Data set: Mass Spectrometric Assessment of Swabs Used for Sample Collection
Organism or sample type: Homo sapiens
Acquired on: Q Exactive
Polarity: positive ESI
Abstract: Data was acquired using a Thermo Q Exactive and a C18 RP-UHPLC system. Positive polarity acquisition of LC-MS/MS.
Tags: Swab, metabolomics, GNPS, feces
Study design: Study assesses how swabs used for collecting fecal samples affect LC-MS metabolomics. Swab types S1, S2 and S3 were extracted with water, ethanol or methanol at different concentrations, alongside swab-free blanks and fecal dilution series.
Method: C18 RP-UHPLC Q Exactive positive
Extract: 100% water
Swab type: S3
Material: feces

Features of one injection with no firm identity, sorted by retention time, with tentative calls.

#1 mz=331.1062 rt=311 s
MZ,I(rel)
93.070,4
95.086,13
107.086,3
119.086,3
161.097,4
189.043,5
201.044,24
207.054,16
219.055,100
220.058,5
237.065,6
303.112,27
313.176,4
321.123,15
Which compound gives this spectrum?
Reads as metal adduct ion.

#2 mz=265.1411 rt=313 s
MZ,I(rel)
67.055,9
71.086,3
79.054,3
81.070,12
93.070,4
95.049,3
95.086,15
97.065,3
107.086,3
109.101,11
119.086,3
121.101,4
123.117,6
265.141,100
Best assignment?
Ion C13H22NaO4+, likely [M+Na]+ of C13H22O4; structure open.
Peak formulas, by exact mass: 67.055: C5H7+ | 71.086: C5H11+ | 79.054: C6H7+ | 81.070: C6H9+ | 93.070: C7H9+ | 95.049: C6H7O+ | 95.086: C7H11+ | 97.065: C6H9O+ | 107.086: C8H11+ | 109.101: C8H13+ | 119.086: C9H11+ | 121.101: C9H13+ | 123.117: C9H15+ | 265.141: C13H22NaO4+ precursor

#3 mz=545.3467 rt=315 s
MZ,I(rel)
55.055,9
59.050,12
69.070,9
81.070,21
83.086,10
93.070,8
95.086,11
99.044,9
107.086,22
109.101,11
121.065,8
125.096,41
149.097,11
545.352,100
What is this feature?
By mass alone: 149.097 C10H13O+, 125.096 C8H13O+, 121.065 C8H9O+, 109.101 C8H13+, 107.086 C8H11+, 99.044 C5H7O2+, 95.086 C7H11+, 93.070 C7H9+, 83.086 C6H11+, 81.070 C6H9+, 69.070 C5H9+, 59.050 C3H7O+, 55.055 C4H7+.

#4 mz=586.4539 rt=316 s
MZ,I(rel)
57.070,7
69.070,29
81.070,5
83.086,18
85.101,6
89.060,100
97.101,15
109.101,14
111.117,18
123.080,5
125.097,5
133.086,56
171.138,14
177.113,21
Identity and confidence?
Tentatively CCCCCCCCCCCOCCOCCOCCOCCOCCOCCOCCOCCOCCO or a related isomer (C29H60O10, [M+NH4]+).
Candidates for C29H60O10 [M+NH4]+, with the chance of each: CCCCCCCCCCCC(O)COCCOCCOCCOCCOCCOCCOCCOCCO (in silico) 0.11 | CCCCCCCCCCCOCCOCCOCCOCCOCCOCCOCCOCCOCCO 0.05 | something else 0.84
Peak formulas, by exact mass: 57.070: C4H9+ | 69.070: C5H9+ | 81.070: C6H9+ | 83.086: C6H11+ | 85.101: C6H13+ | 89.060: C4H9O2+ | 97.101: C7H13+ | 109.101: C8H13+ | 111.117: C8H15+ | 123.080: C8H11O+ | 125.097: C8H13O+ | 133.086: C6H13O3+ | 171.138: C10H19O2+ | 177.113: C8H17O4+

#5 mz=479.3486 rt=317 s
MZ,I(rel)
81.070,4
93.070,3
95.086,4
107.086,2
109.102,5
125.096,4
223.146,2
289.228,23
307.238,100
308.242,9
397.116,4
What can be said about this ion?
Candidate ion formulas, none certain: C27H47N2O5+, score 0.31.

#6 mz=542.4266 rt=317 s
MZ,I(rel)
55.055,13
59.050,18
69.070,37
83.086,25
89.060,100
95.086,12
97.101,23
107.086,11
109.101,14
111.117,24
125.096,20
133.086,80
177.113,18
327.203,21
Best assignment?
Ion C27H60NO9+, likely [M+NH4]+ of C27H56O9; structure open. Class: Organooxygen compounds.
Candidates for C27H56O9 [M+NH4]+, with the chance of each: CCCCCCCCCCCC(O)COCCOCCOCCOCCOCCOCCOCCO (in silico) 0.09 | CCCCCCCCCCCCOCOCCOCCOCCOCCOCCOCCOCCO 0.05 | something else 0.86
Peak formulas, by exact mass: 55.055: C4H7+ | 59.050: C3H7O+ | 69.070: C5H9+ | 83.086: C6H11+ | 89.060: C4H9O2+ | 95.086: C7H11+ | 97.101: C7H13+ | 107.086: C8H11+ | 109.101: C8H13+ | 111.117: C8H15+ | 125.096: C8H13O+ | 133.086: C6H13O3+ | 177.113: C8H17O4+ | 327.203: C14H31O8+

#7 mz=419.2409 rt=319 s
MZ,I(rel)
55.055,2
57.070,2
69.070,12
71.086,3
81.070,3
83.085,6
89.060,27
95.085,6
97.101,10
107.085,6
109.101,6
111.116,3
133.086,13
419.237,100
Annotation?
By mass alone: 133.086 C6H13O3+, 111.116 C8H15+, 109.101 C8H13+, 97.101 C7H13+, 95.085 C7H11+, 89.060 C4H9O2+, 83.085 C6H11+, 81.070 C6H9+, 71.086 C5H11+, 69.070 C5H9+, 57.070 C4H9+, 55.055 C4H7+.

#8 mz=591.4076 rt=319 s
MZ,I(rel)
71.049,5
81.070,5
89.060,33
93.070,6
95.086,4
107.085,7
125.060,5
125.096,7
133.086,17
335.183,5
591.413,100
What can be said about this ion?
By mass alone: 133.086 C6H13O3+, 125.096 C8H13O+, 125.060 C7H9O2+, 107.085 C8H11+, 95.086 C7H11+, 93.070 C7H9+, 89.060 C4H9O2+, 81.070 C6H9+, 71.049 C4H7O+.

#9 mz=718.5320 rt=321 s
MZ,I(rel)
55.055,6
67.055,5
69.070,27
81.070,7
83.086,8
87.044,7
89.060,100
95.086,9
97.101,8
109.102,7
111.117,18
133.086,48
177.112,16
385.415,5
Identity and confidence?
Tentatively CCCCCCCCCCCOCCOCCOCCOCCOCCOCCOCCOCCOCCOCCOCCOCCO or a related isomer (C35H72O13, [M+NH4]+).
Candidates for C35H72O13 [M+NH4]+, with the chance of each: CCCCCCCCCCCOCCOCCOCCOCCOCCOCCOCCOCCOCCOCCOCCOCCO 0.24 | something else 0.76
Peak formulas, by exact mass: 55.055: C4H7+ | 67.055: C5H7+ | 69.070: C5H9+ | 81.070: C6H9+ | 83.086: C6H11+ | 87.044: C4H7O2+ | 89.060: C4H9O2+ | 95.086: C7H11+ | 97.101: C7H13+ | 109.102: C8H13+ | 111.117: C8H15+ | 133.086: C6H13O3+ | 177.112: C8H17O4+

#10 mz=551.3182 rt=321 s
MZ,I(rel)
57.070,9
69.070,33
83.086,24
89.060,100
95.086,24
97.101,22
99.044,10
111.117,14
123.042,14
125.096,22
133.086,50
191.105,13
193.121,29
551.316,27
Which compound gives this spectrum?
Ion formula probably C28H48NaO9+. This ion alone may not settle the call.
Peak formulas, by exact mass: 57.070: C4H9+ | 69.070: C5H9+ | 83.086: C6H11+ | 89.060: C4H9O2+ | 95.086: C7H11+ | 97.101: C7H13+ | 99.044: C5H7O2+ | 111.117: C8H15+ | 123.042: C5H8NaO2+ | 125.096: C8H13O+ | 133.086: C6H13O3+ | 191.105: C10H16NaO2+ | 193.121: C10H18NaO2+ | 551.316: C28H48NaO9+ precursor

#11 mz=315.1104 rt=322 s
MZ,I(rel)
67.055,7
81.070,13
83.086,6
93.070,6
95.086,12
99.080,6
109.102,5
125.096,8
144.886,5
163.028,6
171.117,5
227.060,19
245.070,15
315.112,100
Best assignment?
By mass alone: 125.096 C8H13O+, 109.102 C8H13+, 99.080 C6H11O+, 95.086 C7H11+, 93.070 C7H9+, 83.086 C6H11+, 81.070 C6H9+, 67.055 C5H7+.

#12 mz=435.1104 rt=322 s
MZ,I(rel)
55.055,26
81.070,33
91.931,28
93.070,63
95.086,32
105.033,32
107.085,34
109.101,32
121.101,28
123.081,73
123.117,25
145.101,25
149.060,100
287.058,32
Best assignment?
Tentatively cyflufenamid, O=C(Cc1ccccc1)NC(=NOCC1CC1)c1c(C(F)(F)F)ccc(F)c1F (C20H17F5N2O2, [M+Na]+).
Candidates for C20H17F5N2O2 [M+Na]+, with the chance of each: cyflufenamid, O=C(Cc1ccccc1)NC(=NOCC1CC1)c1c(C(F)(F)F)ccc(F)c1F 0.52 | something else 0.48
Peak formulas, by exact mass: 55.055: C4H7+ | 81.070: C6H9+ | 95.086: C7H11+ | 105.033: C7H5O+ | 107.085: C8H11+ | 109.101: C8H13+ | 121.101: C9H13+ | 123.081: C8H11O+ | 123.117: C9H15+ | 145.101: C11H13+ | 149.060: C9H9O2+ | 287.058: C11H9F5N2Na+

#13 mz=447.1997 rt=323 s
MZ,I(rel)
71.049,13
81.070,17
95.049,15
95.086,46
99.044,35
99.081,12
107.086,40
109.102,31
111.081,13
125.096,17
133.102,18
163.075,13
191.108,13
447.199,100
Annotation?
By mass alone: 133.102 C10H13+, 125.096 C8H13O+, 111.081 C7H11O+, 109.102 C8H13+, 107.086 C8H11+, 99.081 C6H11O+, 99.044 C5H7O2+, 95.086 C7H11+, 95.049 C6H7O+, 81.070 C6H9+, 71.049 C4H7O+.

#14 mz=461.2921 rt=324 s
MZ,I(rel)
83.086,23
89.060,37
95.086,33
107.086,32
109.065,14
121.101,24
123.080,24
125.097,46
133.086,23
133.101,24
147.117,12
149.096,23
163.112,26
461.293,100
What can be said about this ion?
By mass alone: 163.112 C11H15O+, 149.096 C10H13O+, 147.117 C11H15+, 133.101 C10H13+, 133.086 C6H13O3+, 125.097 C8H13O+, 123.080 C8H11O+, 121.101 C9H13+, 109.065 C7H9O+, 107.086 C8H11+, 95.086 C7H11+, 89.060 C4H9O2+, 83.086 C6H11+.

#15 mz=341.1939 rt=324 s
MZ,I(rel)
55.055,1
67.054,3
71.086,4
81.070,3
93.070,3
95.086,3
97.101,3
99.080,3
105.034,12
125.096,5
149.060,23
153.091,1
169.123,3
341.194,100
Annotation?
Ion formula probably C16H30NaO6+. A better scan would help confirm this.
Peak formulas, by exact mass: 55.055: C4H7+ | 67.054: C5H7+ | 71.086: C5H11+ | 81.070: C6H9+ | 93.070: C7H9+ | 95.086: C7H11+ | 97.101: C7H13+ | 99.080: C6H11O+ | 105.034: C7H5O+ | 125.096: C8H13O+ | 149.060: C9H9O2+ | 153.091: C9H13O2+ | 169.123: C10H17O2+ | 341.194: C16H30NaO6+ precursor

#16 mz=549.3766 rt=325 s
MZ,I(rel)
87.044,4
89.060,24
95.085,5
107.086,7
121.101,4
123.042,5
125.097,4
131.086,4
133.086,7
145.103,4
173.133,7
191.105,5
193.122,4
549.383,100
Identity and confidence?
Candidate ion formulas, none certain: C30H54NaO7+, score 0.11. By mass alone: 173.133 C13H17+, 133.086 C6H13O3+, 131.086 C10H11+, 125.097 C8H13O+, 107.086 C8H11+, 95.085 C7H11+, 89.060 C4H9O2+, 87.044 C4H7O2+.

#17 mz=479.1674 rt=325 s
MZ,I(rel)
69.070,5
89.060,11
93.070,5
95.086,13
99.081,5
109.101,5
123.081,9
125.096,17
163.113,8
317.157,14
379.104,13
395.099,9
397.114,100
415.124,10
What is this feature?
Ion formula probably C25H28NaO8+. This ion alone may not settle the call. Much of the strong signal is not assigned to this ion.

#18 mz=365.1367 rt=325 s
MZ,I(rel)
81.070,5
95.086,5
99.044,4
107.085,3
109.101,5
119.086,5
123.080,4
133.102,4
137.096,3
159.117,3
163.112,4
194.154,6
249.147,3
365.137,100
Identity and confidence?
Ion formula probably C20H22NaO5+. A better scan would help confirm this.
Peak formulas, by exact mass: 81.070: C6H9+ | 95.086: C7H11+ | 99.044: C5H7O2+ | 107.085: C8H11+ | 109.101: C8H13+ | 119.086: C9H11+ | 123.080: C8H11O+ | 133.102: C10H13+ | 137.096: C9H13O+ | 159.117: C12H15+ | 163.112: C11H15O+ | 365.137: C20H22NaO5+ precursor

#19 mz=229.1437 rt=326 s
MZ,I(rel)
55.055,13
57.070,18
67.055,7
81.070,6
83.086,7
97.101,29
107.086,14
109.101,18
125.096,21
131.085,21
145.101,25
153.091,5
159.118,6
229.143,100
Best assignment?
Ion formula probably C12H21O4+.
Peak formulas, by exact mass: 55.055: C4H7+ | 57.070: C4H9+ | 67.055: C5H7+ | 81.070: C6H9+ | 83.086: C6H11+ | 97.101: C7H13+ | 107.086: C8H11+ | 109.101: C8H13+ | 125.096: C8H13O+ | 131.085: C10H11+ | 145.101: C11H13+ | 153.091: C9H13O2+ | 229.143: C12H21O4+ precursor

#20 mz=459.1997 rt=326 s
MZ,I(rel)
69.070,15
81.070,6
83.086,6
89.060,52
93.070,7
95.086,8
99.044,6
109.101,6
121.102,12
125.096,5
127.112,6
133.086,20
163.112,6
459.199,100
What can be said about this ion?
Candidate ion formulas, none certain: C25H31O8+, score 0.26. By mass alone: 163.112 C11H15O+, 133.086 C6H13O3+, 127.112 C8H15O+, 125.096 C8H13O+, 121.102 C9H13+, 109.101 C8H13+, 99.044 C5H7O2+, 95.086 C7H11+, 93.070 C7H9+, 89.060 C4H9O2+, 83.086 C6H11+, 81.070 C6H9+, 69.070 C5H9+.

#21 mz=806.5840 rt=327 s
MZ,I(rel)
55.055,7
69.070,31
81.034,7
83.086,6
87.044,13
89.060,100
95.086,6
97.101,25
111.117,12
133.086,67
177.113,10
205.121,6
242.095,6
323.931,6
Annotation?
By mass alone: 133.086 C6H13O3+, 111.117 C8H15+, 97.101 C7H13+, 95.086 C7H11+, 89.060 C4H9O2+, 87.044 C4H7O2+, 83.086 C6H11+, 81.034 C5H5O+, 69.070 C5H9+, 55.055 C4H7+.

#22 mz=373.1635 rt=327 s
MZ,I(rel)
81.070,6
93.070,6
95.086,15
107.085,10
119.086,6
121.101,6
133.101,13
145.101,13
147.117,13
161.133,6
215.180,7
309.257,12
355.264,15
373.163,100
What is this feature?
Ion formula probably C19H26NaO6+. A better scan would help confirm this.
Peak formulas, by exact mass: 81.070: C6H9+ | 93.070: C7H9+ | 95.086: C7H11+ | 107.085: C8H11+ | 119.086: C9H11+ | 121.101: C9H13+ | 133.101: C10H13+ | 145.101: C11H13+ | 147.117: C11H15+ | 161.133: C12H17+ | 215.180: C16H23+ | 373.163: C19H26NaO6+ precursor

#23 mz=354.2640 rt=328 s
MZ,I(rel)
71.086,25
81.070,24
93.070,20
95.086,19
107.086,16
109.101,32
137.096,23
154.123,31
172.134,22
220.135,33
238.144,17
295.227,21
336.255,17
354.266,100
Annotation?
Ion formula probably C20H36NO4+.
Peak formulas, by exact mass: 71.086: C5H11+ | 81.070: C6H9+ | 93.070: C7H9+ | 95.086: C7H11+ | 107.086: C8H11+ | 109.101: C8H13+ | 137.096: C9H13O+ | 154.123: C9H16NO+ | 172.134: C9H18NO2+ | 238.144: C13H20NO3+ | 295.227: C18H31O3+ | 336.255: C20H34NO3+ | 354.266: C20H36NO4+ precursor

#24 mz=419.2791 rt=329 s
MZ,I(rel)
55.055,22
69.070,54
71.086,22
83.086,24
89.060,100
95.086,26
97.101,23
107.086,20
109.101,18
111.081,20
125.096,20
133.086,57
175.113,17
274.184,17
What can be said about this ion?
Candidate ion formulas, none certain: C25H39O5+, score 0.86. Under C25H39O5+: assigned ions: 125.096 C8H13O+, 111.081 C7H11O+, 109.101 C8H13+, 107.086 C8H11+, 97.101 C7H13+, 95.086 C7H11+, 83.086 C6H11+, 71.086 C5H11+, 69.070 C5H9+, 55.055 C4H7+.

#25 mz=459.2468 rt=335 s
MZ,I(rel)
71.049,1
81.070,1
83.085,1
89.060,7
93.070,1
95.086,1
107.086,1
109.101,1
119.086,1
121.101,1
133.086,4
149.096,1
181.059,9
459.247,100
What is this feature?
Candidate ion formulas, none certain: C23H36N2NaO6+, score 0.18. By mass alone: 149.096 C10H13O+, 133.086 C6H13O3+, 121.101 C9H13+, 119.086 C9H11+, 109.101 C8H13+, 107.086 C8H11+, 95.086 C7H11+, 93.070 C7H9+, 89.060 C4H9O2+, 83.085 C6H11+, 81.070 C6H9+, 71.049 C4H7O+.

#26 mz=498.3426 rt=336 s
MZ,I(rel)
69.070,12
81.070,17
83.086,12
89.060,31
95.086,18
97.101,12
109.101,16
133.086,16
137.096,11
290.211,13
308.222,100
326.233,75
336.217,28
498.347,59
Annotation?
Candidate ion formulas, none certain: C27H48NO7+, score 0.87. Under C27H48NO7+: main product ions: 336.217 C19H30NO4+, 326.233 C18H32NO4+, 308.222 C18H30NO3+, 290.211 C18H28NO2+, 137.096 C9H13O+, 109.101 C8H13+, 97.101 C7H13+, 95.086 C7H11+, 83.086 C6H11+, 81.070 C6H9+, 69.070 C5H9+.

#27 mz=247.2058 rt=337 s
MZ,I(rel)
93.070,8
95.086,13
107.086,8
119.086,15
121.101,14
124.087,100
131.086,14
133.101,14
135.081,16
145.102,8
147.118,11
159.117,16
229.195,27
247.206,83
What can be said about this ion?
Ion formula C17H27O+; adduct and structure open.
Peak formulas, by exact mass: 93.070: C7H9+ | 95.086: C7H11+ | 107.086: C8H11+ | 119.086: C9H11+ | 121.101: C9H13+ | 131.086: C10H11+ | 133.101: C10H13+ | 135.081: C9H11O+ | 145.102: C11H13+ | 147.118: C11H15+ | 159.117: C12H15+ | 229.195: C17H25+ | 247.206: C17H27O+ precursor

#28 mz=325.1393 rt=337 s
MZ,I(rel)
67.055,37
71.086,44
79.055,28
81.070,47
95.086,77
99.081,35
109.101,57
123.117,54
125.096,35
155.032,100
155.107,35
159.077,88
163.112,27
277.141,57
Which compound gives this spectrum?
By mass alone: 163.112 C11H15O+, 159.077 C6H11N2O3+, 155.107 C9H15O2+, 125.096 C8H13O+, 123.117 C9H15+, 109.101 C8H13+, 99.081 C6H11O+, 95.086 C7H11+, 81.070 C6H9+, 79.055 C6H7+, 71.086 C5H11+, 67.055 C5H7+.

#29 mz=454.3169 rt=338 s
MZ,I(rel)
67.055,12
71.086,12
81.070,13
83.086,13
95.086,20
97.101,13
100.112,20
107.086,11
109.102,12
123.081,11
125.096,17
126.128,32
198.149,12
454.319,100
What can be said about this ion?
Ion formula probably C25H44NO6+.
Peak formulas, by exact mass: 67.055: C5H7+ | 71.086: C5H11+ | 81.070: C6H9+ | 83.086: C6H11+ | 95.086: C7H11+ | 97.101: C7H13+ | 100.112: C6H14N+ | 107.086: C8H11+ | 109.102: C8H13+ | 123.081: C8H11O+ | 125.096: C8H13O+ | 126.128: C8H16N+ | 198.149: C11H20NO2+ | 454.319: C25H44NO6+ precursor
